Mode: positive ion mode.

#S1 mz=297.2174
297.2177 (6%) (C16H29N2O3+ (precursor)); 233.1165 (9%); 223.1113 (5%); 217.8460 (9%); 213.1600 (11%) (C11H21N2O2+ (loss of C5H8O)); 205.1220 (6%) (C13H17O2+ (loss of C3H12N2O)); 196.1333 (23%) (C11H18NO2+); 195.1177 (4%); 191.1069 (5%); 187.1114 (6%) (C13H15O+); 173.0960 (5%); 149.0963 (4%) (C10H13O+); 145.1011 (6%) (C11H13+); 121.0651 (5%) (C8H9O+); 114.0917 (100%) (C6H12NO+); 107.0858 (5%) (C8H11+); 100.0762 (13%) (C5H10NO+); 93.0703 (4%) (C7H9+); 57.0706 (4%) (C4H9+)
Call: Ion formula probably C16H29N2O3+. Another ion of the same compound would help confirm this. Confidence 0.81. Elutes at 312 s.

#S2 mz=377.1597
377.1590 (30%) (C20H25O7+ (precursor)); 359.1463 (16%); 341.1386 (13%) (C20H21O5+ (loss of 2 H2O)); 331.1539 (19%); 313.1437 (23%) (C19H21O4+ (loss of CH2O2 + H2O)); 295.1336 (11%) (C19H19O3+ (loss of CH6O4)); 285.1491 (16%) (C18H21O3+ (loss of C2H4O4)); 271.1331 (12%) (C17H19O3+); 267.1379 (13%) (C18H19O2+); 257.1536 (10%) (C17H21O2+); 253.1230 (10%) (C17H17O2+); 243.1381 (9%) (C16H19O2+); 239.1435 (11%) (C17H19O+); 229.1224 (9%) (C15H17O2+); 225.1272 (9%) (C16H17O+); 215.1068 (9%) (C14H15O2+); 211.1117 (10%) (C15H15O+); 201.0908 (10%) (C13H13O2+); 199.1120 (11%) (C14H15O+); 187.1117 (9%) (C13H15O+); 183.1170 (9%) (C14H15+); 171.1166 (11%) (C13H15+); 159.0804 (9%) (C11H11O+); 157.1012 (14%) (C12H13+); 114.0917 (100%); 109.0652 (11%) (C7H9O+); 96.0811 (13%); 83.0498 (10%) (C5H7O+)
Call: Ion C20H25O7+, likely [M+H]+ of C20H24O7; structure open. Confidence 0.86. Elutes at 314 s.

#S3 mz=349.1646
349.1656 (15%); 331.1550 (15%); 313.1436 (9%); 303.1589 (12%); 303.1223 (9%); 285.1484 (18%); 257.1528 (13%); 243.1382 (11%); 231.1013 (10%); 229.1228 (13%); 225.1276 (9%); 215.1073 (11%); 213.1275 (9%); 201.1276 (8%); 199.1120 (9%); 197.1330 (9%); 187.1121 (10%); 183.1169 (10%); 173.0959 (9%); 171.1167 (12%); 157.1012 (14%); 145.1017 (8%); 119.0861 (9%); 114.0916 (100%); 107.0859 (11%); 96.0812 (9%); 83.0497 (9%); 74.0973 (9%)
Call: Ion C19H25O6+, likely [M+H]+ of C19H24O6; structure open. Elutes at 308 s.

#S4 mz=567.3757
567.3749 (6%) (C29H51N4O7+ (precursor)); 358.2697 (8%); 341.2434 (18%); 340.2594 (7%); 245.1860 (9%) (C12H25N2O3+); 228.1594 (30%) (C12H22NO3+); 227.1753 (9%) (C12H23N2O2+); 209.1648 (6%) (C12H21N2O+); 114.0916 (100%) (C6H12NO+); 113.1077 (4%) (C6H13N2+); 96.0812 (9%) (C6H10N+)
Call: Ion formula probably C29H51N4O7+. Confidence 0.61. Elutes at 314 s.
Structure candidates for C29H50N4O7 [M+H]+, most likely first: CC1CC(=O)N(CCCCCC(=O)NCCCCCC(=O)NCCCCCC(=O)NCCCCCC(=O)O)C1=O (in silico): 0.14 | not listed: 0.86

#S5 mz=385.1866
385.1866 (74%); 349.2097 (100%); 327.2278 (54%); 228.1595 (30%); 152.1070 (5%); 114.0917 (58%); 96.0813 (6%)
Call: Ion formula probably C17H31ClN2NaO4+. Elutes at 311 s.

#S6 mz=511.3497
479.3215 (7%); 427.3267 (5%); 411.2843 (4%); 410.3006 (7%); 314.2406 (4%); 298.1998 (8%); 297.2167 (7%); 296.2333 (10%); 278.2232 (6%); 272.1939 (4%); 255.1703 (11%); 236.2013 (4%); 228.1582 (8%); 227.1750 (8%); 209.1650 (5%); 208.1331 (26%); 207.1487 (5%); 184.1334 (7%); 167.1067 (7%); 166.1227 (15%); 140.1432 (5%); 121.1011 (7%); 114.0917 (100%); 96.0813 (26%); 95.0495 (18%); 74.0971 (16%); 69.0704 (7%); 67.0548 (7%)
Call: Low-mass fragments fit 121.1011 C9H13+, 114.0917 C6H12NO+, 96.0813 C6H10N+, 95.0495 C6H7O+, 69.0704 C5H9+, 67.0548 C5H7+. No confident formula. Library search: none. Elutes at 307 s.

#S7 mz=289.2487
271.1346 (10%); 271.1055 (15%); 243.1383 (22%); 243.1035 (10%); 229.1213 (12%); 225.1275 (12%); 219.1423 (12%); 215.1431 (12%); 215.1072 (10%); 201.1264 (14%); 201.0911 (11%); 199.1119 (10%); 197.1330 (16%); 187.1119 (12%); 183.1176 (11%); 173.0962 (12%); 171.1172 (13%); 169.1009 (11%); 159.1172 (15%); 157.1015 (18%) (C12H13+); 154.1227 (24%) (C9H16NO+); 145.1014 (11%) (C11H13+); 143.0857 (10%) (C11H11+); 119.0860 (10%) (C9H11+); 114.0917 (93%) (C6H12NO+); 100.0761 (47%) (C5H10NO+); 74.0971 (100%) (C4H12N+); 57.0707 (12%) (C4H9+)
Call: Ion formula probably C15H33N2O3+. Confidence 0.66. Elutes at 308 s.

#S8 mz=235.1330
235.1327 (100%) (C14H19O3+ (precursor)); 217.1221 (21%) (C14H17O2+ (loss of H2O)); 199.1117 (11%) (C14H15O+ (loss of 2 H2O)); 189.1274 (70%) (C13H17O+ (loss of CH2O2)); 189.0925 (6%) (C12H13O2+ (loss of C2H6O)); 175.0741 (9%); 173.1326 (18%) (C13H17+ (loss of CH2O3)); 171.1168 (55%) (C13H15+ (loss of CH2O2 + H2O)); 161.1325 (62%) (C12H17+ (loss of C2H2O3)); 159.1166 (8%) (C12H15+ (loss of C2H4O3)); 147.1170 (11%) (C11H15+ (loss of C3H4O3)); 147.0806 (10%) (C10H11O+ (loss of C4H8O2)); 145.1013 (23%) (C11H13+ (loss of C3H6O3)); 143.0857 (18%) (C11H11+ (loss of C3H8O3)); 133.1013 (14%) (C10H13+); 131.0857 (31%) (C10H11+); 129.0700 (11%) (C10H9+); 121.1016 (6%) (C9H13+); 119.0858 (41%) (C9H11+); 117.0703 (12%) (C9H9+); 114.0917 (7%); 107.0859 (10%) (C8H11+); 105.0702 (22%) (C8H9+); 95.0861 (6%) (C7H11+); 93.0703 (13%) (C7H9+); 91.0547 (12%) (C7H7+); 81.0704 (12%) (C6H9+); 69.0705 (7%) (C5H9+)
Call: Ion C14H19O3+, likely [M+H]+ of C14H18O3; structure open. Confidence 0.87. Elutes at 314 s.

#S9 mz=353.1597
335.1485 (24%); 317.1385 (21%) (C18H21O5+ (loss of 2 H2O)); 289.1434 (41%) (C17H21O4+ (loss of CH2O2 + H2O)); 271.1324 (29%); 247.1329 (22%) (C15H19O3+); 243.1373 (32%); 229.1224 (23%) (C15H17O2+); 215.1061 (20%); 208.1327 (21%); 201.1273 (25%) (C14H17O+); 194.1176 (20%); 187.1115 (24%) (C13H15O+); 175.0759 (23%) (C11H11O2+); 173.1326 (23%) (C13H17+); 173.0961 (25%) (C12H13O+); 171.1168 (20%) (C13H15+); 161.0963 (24%) (C11H13O+); 159.1169 (28%) (C12H15+); 147.0804 (21%) (C10H11O+); 121.1015 (24%) (C9H13+); 119.0859 (26%) (C9H11+); 114.0917 (100%); 109.0651 (28%) (C7H9O+); 107.0860 (21%) (C8H11+); 96.0812 (34%); 95.0499 (38%) (C6H7O+); 74.0971 (30%); 57.0707 (25%) (C4H9+)
Call: Ion C18H25O7+, likely [M+H]+ of C18H24O7; structure open. Confidence 0.92. Elutes at 307 s.

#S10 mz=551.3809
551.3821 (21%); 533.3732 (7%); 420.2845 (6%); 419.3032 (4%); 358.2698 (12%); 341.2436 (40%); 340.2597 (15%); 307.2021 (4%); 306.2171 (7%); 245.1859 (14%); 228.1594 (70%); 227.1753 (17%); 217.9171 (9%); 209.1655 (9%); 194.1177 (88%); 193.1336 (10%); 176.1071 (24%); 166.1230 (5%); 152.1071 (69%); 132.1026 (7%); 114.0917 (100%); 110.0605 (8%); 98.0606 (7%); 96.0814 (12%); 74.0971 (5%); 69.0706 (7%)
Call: Low-mass fragments fit 152.1071 C9H14NO+, 132.1026 C6H14NO2+, 114.0917 C6H12NO+, 110.0605 C6H8NO+, 98.0606 C5H8NO+, 96.0814 C6H10N+, 74.0971 C4H12N+. No confident formula. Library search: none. Elutes at 313 s.

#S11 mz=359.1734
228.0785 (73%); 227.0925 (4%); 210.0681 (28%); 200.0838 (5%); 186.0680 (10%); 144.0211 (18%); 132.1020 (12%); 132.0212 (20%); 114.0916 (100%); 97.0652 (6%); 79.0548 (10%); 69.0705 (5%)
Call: Low-mass fragments fit 132.1020 C6H14NO2+, 114.0916 C6H12NO+, 97.0652 C6H9O+, 79.0548 C6H7+, 69.0705 C5H9+. No confident formula. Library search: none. Elutes at 313 s.

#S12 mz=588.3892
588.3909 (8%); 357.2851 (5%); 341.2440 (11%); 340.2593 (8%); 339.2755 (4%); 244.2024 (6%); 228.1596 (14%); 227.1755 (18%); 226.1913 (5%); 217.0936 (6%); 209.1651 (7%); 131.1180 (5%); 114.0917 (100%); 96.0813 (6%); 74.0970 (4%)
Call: Low-mass fragments fit 114.0917 C6H12NO+, 96.0813 C6H10N+. No confident formula. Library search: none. Elutes at 310 s.

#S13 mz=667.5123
667.5112 (14%) (C35H67N6O6+ (precursor)); 566.4285 (6%) (C30H56N5O5+); 565.4428 (4%); 470.3694 (6%); 454.3272 (6%); 453.3437 (8%) (C24H45N4O4+); 452.3601 (4%) (C24H46N5O3+); 357.2857 (7%); 341.2436 (15%); 340.2594 (11%) (C16H32N6O2+•); 339.2751 (5%); 322.2487 (8%); 244.2020 (8%) (C12H26N3O2+); 228.1594 (22%) (C12H22NO3+); 227.1754 (25%) (C12H23N2O2+); 226.1915 (6%) (C12H24N3O+); 209.1650 (12%) (C12H21N2O+); 131.1183 (5%) (C6H15N2O+); 114.0916 (100%) (C6H12NO+); 113.1077 (4%) (C6H13N2+); 96.0813 (10%) (C6H10N+)
Call: Ion formula probably C35H67N6O6+. Confidence 0.54. Elutes at 315 s.
Structure candidates for C35H66N6O6 [M+H]+, most likely first: CCCCC(=O)NCCCCCC(=O)NCCCCCC(=O)NCCCCCC(=O)NCCCCCC(=O)NCCCCCC(N)=O (in silico): 0.12 | not listed: 0.88

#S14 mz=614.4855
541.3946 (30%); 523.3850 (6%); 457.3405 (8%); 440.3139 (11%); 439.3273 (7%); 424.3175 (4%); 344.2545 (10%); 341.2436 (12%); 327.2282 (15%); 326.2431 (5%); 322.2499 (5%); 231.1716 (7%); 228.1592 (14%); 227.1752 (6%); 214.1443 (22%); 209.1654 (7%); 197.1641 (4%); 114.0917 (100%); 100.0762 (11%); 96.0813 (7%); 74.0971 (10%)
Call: Low-mass fragments fit 114.0917 C6H12NO+, 100.0762 C5H10NO+, 96.0813 C6H10N+, 74.0971 C4H12N+. No confident formula. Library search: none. Elutes at 315 s.

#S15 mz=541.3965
541.3958 (8%) (C28H53N4O6+ (precursor)); 457.3387 (5%) (C23H45N4O5+ (loss of C5H8O)); 440.3119 (8%); 439.3282 (6%) (C23H43N4O4+); 344.2543 (9%); 341.2434 (8%); 327.2278 (12%); 326.2437 (6%); 231.1703 (9%) (C11H23N2O3+); 228.1595 (12%) (C12H22NO3+); 227.1754 (8%) (C12H23N2O2+); 214.1438 (25%) (C11H20NO3+); 209.1649 (9%) (C12H21N2O+); 114.0916 (100%) (C6H12NO+); 113.1077 (5%) (C6H13N2+); 100.0761 (15%) (C5H10NO+); 96.0813 (8%) (C6H10N+)
Call: Ion C28H53N4O6+, likely [M+H]+ of C28H52N4O6; structure open. Confidence 0.71. Elutes at 315 s.

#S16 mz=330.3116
257.2224 (61%) (C14H29N2O2+ (loss of C4H11N)); 229.1628 (5%); 187.1803 (4%) (C10H23N2O+); 173.1650 (36%) (C9H21N2O+); 170.1541 (8%) (C10H20NO+); 156.1384 (50%) (C9H18NO+); 155.1544 (7%) (C9H19N2+); 115.0952 (16%); 114.0917 (100%) (C6H12NO+); 74.0971 (33%) (C4H12N+); 60.0815 (8%) (C3H10N+); 57.0706 (5%) (C4H9+)
Call: Ion formula probably C18H40N3O2+. Confidence 0.77. Elutes at 309 s.

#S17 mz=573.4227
500.3338 (21%) (C25H46N3O7+ (loss of C4H11N)); 482.3224 (20%); 468.3083 (10%); 372.2857 (5%); 355.2594 (72%) (C19H35N2O4+); 341.2440 (7%) (C18H33N2O4+); 259.2017 (12%) (C13H27N2O3+); 242.1751 (61%) (C13H24NO3+); 228.1595 (19%) (C12H22NO3+); 227.1757 (4%) (C12H23N2O2+); 224.1282 (5%) (C12H18NO3+); 209.1650 (6%) (C12H21N2O+); 146.1177 (14%) (C7H16NO2+); 129.0912 (9%) (C7H13O2+); 114.0917 (100%) (C6H12NO+); 96.0813 (8%) (C6H10N+); 74.0972 (4%) (C4H12N+); 69.0706 (7%) (C5H9+)
Call: Ion C29H57N4O7+, likely [M+NH4]+ of C29H53N3O7; structure open. Confidence 0.88. Elutes at 309 s.
Structure candidates for C29H53N3O7 [M+NH4]+, most likely first: COC(=O)CCCCCNC(=O)CCCCCNC(=O)CCCCCNC(=O)CCCCC(=O)OC(C)(C)C (in silico): 0.14 | not listed: 0.86

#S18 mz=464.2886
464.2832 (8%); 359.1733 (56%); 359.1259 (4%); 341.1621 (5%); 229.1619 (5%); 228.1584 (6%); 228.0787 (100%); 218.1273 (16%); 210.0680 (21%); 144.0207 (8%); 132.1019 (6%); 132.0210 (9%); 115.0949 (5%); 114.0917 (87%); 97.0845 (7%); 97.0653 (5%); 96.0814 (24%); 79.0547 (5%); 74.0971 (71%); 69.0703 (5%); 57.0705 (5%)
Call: Low-mass fragments fit 132.1019 C6H14NO2+, 114.0917 C6H12NO+, 96.0814 C6H10N+, 74.0971 C4H12N+, 69.0703 C5H9+, 57.0705 C4H9+. No confident formula. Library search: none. Elutes at 313 s.

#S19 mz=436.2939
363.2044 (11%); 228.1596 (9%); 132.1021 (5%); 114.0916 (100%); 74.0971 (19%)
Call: Low-mass fragments fit 132.1021 C6H14NO2+, 114.0916 C6H12NO+, 74.0971 C4H12N+. No confident formula. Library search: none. Elutes at 313 s.

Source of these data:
Source given for the study: environmental samples
Instrument: Q Exactive
Preparation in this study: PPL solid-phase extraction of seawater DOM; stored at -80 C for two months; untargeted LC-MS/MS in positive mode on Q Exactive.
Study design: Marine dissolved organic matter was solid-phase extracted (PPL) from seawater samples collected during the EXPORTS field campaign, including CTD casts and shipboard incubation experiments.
Method: LC-MS/MS positive mode, Q Exactive
Setting: shipboard incubation experiment
Material: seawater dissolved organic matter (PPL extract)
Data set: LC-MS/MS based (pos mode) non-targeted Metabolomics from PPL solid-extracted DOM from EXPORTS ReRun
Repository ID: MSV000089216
